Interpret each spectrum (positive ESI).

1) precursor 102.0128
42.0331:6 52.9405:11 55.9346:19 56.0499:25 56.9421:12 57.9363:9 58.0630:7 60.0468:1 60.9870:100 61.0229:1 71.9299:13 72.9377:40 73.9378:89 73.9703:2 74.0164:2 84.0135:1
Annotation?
Likely inorganic or metal-containing ion. (p = 0.80). tR 1241 s.

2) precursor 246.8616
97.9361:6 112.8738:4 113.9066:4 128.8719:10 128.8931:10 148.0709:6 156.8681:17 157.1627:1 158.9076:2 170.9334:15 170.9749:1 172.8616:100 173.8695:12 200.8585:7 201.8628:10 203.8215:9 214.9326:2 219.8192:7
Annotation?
Likely inorganic or metal-containing ion. (p = 0.80). tR 1246 s.

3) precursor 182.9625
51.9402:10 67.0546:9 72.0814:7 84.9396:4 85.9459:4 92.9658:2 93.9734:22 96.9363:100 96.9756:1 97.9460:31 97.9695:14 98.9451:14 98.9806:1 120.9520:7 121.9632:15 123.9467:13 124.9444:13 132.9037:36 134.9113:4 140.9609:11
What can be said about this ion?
No annotation. tR 1252 s.

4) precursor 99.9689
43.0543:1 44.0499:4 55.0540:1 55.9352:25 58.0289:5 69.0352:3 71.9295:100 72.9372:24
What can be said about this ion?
Likely inorganic or metal-containing ion. A better scan would help confirm this. (p = 0.77). tR 1248 s.

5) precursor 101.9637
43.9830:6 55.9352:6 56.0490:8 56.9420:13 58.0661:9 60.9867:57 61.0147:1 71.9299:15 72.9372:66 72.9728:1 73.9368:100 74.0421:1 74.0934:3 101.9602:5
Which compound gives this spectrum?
Likely inorganic or metal-containing ion. (p = 0.80). tR 1240 s.

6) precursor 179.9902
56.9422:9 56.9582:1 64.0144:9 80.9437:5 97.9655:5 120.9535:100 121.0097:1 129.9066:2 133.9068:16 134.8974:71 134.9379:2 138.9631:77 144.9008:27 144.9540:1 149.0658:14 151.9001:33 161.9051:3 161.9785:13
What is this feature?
Likely inorganic or metal-containing ion. A better scan would help confirm this. (p = 0.77). tR 1255 s.

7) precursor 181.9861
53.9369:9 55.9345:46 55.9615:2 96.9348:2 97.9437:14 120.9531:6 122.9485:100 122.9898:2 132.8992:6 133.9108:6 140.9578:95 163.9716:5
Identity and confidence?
Likely inorganic or metal-containing ion. (p = 0.80). tR 1244 s.

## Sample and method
Species: Homo sapiens
Instrument: 6545 Q-TOF LC/MS
Sample metadata: dose: 5 uL injection; method: reversed-phase LC
Study: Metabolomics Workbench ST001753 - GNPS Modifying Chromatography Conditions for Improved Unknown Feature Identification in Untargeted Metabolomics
